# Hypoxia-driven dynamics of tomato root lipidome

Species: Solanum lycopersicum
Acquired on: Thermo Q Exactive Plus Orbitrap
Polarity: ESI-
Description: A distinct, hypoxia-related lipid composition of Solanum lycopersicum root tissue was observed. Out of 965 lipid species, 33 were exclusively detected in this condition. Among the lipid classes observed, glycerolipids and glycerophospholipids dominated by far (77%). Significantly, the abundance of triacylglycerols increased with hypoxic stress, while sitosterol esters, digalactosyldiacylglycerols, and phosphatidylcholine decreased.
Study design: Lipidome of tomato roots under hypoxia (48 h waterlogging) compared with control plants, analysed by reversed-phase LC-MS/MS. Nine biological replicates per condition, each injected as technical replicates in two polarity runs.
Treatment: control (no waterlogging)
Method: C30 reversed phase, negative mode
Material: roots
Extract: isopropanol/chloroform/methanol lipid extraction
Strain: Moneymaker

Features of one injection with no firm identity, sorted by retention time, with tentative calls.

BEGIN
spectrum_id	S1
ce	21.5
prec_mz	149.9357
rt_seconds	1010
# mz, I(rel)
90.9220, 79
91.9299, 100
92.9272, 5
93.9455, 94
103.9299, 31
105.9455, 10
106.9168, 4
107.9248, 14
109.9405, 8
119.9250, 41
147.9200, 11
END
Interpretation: Reads as inorganic or metal-containing ion.

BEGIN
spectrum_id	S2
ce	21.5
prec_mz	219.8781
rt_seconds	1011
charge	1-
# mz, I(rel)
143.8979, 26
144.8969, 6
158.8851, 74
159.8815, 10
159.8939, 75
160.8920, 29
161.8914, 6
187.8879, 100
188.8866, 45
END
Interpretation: Reads as inorganic or metal-containing ion.

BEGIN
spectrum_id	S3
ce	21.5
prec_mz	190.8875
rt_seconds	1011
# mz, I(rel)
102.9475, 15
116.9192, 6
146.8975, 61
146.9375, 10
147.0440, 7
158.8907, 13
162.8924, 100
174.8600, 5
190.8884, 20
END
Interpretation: Reads as inorganic or metal-containing ion.

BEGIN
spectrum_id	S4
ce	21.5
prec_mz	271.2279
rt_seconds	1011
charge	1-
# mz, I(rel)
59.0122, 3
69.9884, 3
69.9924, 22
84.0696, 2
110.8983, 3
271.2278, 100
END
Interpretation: Tentative composition C16H31O3-.

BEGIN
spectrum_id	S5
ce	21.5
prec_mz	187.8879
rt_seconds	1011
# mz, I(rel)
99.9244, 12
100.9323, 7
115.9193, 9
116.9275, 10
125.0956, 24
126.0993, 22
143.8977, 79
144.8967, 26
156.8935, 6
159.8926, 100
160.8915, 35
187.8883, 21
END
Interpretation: Reads as inorganic or metal-containing ion.

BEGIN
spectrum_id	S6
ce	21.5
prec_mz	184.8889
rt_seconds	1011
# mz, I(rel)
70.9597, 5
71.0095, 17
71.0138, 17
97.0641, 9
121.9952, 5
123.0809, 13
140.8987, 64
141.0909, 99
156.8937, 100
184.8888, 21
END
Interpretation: Precursor loses CO to 156.8937, CO2 to 140.8987. No confident formula. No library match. The spectrum may be mixed.

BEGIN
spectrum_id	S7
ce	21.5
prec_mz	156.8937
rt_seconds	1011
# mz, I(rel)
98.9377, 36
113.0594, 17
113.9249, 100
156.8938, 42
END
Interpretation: Reads as inorganic or metal-containing ion. The spectrum may be mixed.

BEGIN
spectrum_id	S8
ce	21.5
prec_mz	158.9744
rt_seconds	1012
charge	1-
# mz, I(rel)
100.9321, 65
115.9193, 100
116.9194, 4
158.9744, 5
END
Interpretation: Reads as inorganic or metal-containing ion.

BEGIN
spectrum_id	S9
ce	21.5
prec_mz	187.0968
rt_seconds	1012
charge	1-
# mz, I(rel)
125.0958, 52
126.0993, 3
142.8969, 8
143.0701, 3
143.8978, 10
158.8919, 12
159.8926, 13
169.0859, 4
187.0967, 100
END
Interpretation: Reads as inorganic or metal-containing ion. This scan alone may not settle the call.

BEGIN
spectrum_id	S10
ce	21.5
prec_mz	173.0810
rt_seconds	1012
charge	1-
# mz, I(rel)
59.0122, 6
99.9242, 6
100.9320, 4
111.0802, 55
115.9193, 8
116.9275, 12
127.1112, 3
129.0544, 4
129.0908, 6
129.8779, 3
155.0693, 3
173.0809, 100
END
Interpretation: Reads as inorganic or metal-containing ion. This scan alone may not settle the call.

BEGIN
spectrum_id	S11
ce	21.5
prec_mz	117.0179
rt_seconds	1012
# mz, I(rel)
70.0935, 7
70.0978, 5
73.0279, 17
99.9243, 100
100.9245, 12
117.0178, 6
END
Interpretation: Reads as inorganic or metal-containing ion. The spectrum may be mixed.

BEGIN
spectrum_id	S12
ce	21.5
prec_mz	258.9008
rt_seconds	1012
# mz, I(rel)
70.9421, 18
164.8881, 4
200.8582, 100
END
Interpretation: Reads as inorganic or metal-containing ion. This scan alone may not settle the call.

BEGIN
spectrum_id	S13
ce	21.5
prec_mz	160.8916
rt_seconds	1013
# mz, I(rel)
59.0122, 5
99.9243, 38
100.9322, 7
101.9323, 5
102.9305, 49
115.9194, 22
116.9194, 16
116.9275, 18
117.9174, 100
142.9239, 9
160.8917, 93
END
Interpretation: Reads as inorganic or metal-containing ion. The spectrum may be mixed.

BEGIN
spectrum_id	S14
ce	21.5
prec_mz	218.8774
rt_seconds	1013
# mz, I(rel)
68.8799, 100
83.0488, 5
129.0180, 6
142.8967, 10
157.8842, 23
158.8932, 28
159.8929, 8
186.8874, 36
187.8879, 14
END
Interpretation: Reads as inorganic or metal-containing ion.

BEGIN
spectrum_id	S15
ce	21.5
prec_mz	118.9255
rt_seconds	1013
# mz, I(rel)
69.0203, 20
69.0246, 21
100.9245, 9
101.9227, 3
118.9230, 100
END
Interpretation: Reads as inorganic or metal-containing ion. This scan alone may not settle the call. The spectrum may be mixed.

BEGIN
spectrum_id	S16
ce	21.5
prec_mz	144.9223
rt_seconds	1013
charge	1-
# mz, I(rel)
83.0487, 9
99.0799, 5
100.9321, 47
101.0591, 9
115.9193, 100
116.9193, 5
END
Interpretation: Reads as inorganic or metal-containing ion.

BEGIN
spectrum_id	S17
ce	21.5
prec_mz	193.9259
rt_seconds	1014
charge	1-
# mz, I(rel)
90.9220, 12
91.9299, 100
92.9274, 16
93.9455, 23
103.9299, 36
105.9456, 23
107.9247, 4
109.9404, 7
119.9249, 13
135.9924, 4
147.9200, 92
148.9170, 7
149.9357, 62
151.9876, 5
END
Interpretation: Reads as inorganic or metal-containing ion.

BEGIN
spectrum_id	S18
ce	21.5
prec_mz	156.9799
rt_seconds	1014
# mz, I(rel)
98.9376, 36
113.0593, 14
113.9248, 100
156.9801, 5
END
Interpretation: Reads as inorganic or metal-containing ion.

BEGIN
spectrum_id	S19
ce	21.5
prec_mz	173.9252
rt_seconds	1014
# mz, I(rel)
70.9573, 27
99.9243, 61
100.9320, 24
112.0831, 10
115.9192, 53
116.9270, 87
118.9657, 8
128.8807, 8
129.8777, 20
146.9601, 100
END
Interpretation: Reads as inorganic or metal-containing ion.
